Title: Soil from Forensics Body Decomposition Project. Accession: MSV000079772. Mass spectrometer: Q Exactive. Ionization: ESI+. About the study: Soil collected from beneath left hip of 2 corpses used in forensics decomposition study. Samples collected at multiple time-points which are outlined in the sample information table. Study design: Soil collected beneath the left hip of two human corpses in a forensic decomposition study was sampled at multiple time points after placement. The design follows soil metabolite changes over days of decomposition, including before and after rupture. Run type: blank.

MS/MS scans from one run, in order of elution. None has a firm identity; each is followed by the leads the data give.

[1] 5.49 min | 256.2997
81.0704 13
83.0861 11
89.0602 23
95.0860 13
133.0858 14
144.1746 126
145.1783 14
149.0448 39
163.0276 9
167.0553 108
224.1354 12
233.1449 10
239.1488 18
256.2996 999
Ion formula C17H38N+; adduct and structure open.

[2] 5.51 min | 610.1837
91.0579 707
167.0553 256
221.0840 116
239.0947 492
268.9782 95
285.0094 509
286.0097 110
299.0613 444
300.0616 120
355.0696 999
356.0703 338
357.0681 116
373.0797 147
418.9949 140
Likely siloxane background ion.

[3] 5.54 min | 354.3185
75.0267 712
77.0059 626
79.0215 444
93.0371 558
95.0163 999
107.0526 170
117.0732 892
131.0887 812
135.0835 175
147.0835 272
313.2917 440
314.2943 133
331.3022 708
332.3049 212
No confident match or formula.

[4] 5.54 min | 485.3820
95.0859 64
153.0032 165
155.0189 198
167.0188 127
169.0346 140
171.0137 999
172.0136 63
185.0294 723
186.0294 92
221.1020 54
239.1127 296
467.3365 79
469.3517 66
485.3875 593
By mass alone: 95.0859 C7H11+.

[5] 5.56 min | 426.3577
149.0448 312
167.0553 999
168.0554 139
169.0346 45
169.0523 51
Likely siloxane background ion.

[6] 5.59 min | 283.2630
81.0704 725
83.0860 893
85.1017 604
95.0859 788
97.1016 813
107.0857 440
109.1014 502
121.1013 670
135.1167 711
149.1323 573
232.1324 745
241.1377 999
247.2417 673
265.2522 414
Mass differences fit H2O to 265.2522, 2 H2O to 247.2417. By mass alone: 109.1014 C8H13+, 97.1016 C7H13+, 95.0859 C7H11+, 85.1017 C6H13+, 83.0860 C6H11+, 81.0704 C6H9+.

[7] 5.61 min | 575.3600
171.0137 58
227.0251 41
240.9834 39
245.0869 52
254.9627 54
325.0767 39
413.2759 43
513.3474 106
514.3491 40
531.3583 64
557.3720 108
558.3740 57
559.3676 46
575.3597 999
No confident match or formula.

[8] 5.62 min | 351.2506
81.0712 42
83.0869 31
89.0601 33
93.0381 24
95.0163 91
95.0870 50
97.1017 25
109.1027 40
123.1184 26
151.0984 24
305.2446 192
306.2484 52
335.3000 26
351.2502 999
Ion formula C19H36NaO4+; adduct and structure open. This ion alone may not settle the call.

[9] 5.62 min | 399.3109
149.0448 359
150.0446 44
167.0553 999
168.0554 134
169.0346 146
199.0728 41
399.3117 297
Likely siloxane background ion.

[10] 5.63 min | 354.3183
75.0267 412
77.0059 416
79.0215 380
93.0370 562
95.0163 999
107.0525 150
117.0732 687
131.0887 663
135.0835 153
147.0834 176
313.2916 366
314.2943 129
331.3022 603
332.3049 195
Unknown.

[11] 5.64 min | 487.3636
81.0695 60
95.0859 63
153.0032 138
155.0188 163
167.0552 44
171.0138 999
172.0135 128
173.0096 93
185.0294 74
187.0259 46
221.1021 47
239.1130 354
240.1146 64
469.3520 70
By mass alone: 95.0859 C7H11+, 81.0695 C6H9+.

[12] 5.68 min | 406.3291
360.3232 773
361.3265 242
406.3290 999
Ion C23H45NNaO3+, likely [M+Na]+ of C23H45NO3; structure open. This ion alone may not settle the call.
Peak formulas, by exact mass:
  m/z 360.3232 C22H43NNaO+ (loss of CH2O2)
  m/z 406.3290 precursor

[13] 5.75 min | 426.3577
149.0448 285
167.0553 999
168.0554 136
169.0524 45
Likely siloxane background ion.

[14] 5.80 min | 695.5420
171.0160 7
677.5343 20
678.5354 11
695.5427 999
Likely inorganic or metal-containing ion.

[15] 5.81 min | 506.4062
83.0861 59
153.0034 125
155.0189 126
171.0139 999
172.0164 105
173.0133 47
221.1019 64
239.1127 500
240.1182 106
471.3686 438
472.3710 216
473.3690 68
Mass differences fit H2O + NH3 to 471.3686. By mass alone: 83.0861 C6H11+.

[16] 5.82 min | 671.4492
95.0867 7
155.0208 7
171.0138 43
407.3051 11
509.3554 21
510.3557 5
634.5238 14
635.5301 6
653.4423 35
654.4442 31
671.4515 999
Ion formula probably C38H64NaO8+.
Peak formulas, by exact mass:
  m/z 171.0138 C3H7O8+
  m/z 653.4423 C38H62NaO7+ (loss of H2O)
  m/z 654.4442 C38H63NaO7+•
  m/z 671.4515 precursor

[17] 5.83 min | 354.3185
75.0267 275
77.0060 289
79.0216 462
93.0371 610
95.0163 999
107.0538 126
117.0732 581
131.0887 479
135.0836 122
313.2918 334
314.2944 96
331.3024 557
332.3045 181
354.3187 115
No annotation.

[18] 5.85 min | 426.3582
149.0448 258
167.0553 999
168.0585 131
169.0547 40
Likely siloxane background ion.

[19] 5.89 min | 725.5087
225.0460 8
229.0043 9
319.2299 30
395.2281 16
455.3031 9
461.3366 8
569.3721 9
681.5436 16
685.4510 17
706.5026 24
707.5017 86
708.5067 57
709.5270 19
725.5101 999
Mass differences fit H2O to 707.5017. Candidate ion formulas, none certain: C36H74N2O10P+, score 0.18.

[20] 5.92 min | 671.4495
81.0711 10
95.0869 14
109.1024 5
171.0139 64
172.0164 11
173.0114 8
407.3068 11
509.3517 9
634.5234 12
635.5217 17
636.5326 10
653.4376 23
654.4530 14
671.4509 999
Ion formula probably C38H64NaO8+.

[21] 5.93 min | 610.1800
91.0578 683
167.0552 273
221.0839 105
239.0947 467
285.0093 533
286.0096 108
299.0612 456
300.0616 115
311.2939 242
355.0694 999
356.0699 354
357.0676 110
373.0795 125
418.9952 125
Likely siloxane background ion.

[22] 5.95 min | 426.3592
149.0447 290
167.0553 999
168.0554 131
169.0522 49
Likely siloxane background ion.

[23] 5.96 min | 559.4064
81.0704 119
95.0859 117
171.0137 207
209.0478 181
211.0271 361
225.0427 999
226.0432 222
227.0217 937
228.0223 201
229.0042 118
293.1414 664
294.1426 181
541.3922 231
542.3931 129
By mass alone: 95.0859 C7H11+, 81.0704 C6H9+.

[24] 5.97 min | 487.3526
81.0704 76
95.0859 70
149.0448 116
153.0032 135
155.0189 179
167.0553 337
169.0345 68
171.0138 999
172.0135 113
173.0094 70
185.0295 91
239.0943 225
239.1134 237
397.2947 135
By mass alone: 95.0859 C7H11+, 81.0704 C6H9+.

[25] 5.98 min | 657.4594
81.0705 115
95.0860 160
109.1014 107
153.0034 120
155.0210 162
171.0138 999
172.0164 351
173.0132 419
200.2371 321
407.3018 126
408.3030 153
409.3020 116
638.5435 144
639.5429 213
By mass alone: 109.1014 C8H13+, 95.0860 C7H11+, 81.0705 C6H9+.

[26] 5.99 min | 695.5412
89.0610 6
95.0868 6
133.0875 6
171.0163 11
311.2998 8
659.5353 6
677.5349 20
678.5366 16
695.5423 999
Ion formula probably C36H75N2O10+. This ion alone may not settle the call.
Peak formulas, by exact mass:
  m/z 171.0163 C6H5NO5+•
  m/z 677.5349 C36H73N2O9+ (loss of H2O)
  m/z 695.5423 precursor

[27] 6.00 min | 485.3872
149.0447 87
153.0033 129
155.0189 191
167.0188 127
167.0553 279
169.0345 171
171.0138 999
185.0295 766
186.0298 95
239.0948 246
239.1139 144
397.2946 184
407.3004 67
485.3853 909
No annotation.

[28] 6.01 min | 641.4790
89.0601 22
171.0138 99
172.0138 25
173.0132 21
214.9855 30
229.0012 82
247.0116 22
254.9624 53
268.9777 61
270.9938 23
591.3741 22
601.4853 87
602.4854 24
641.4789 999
By mass alone: 89.0601 C4H9O2+. Often a marker: 89.0601 (polyethylene glycol unit); isomers are possible.

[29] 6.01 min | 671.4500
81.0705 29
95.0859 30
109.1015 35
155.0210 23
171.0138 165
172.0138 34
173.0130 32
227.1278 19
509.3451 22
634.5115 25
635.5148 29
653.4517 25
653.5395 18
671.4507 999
By mass alone: 109.1015 C8H13+, 95.0859 C7H11+, 81.0705 C6H9+.
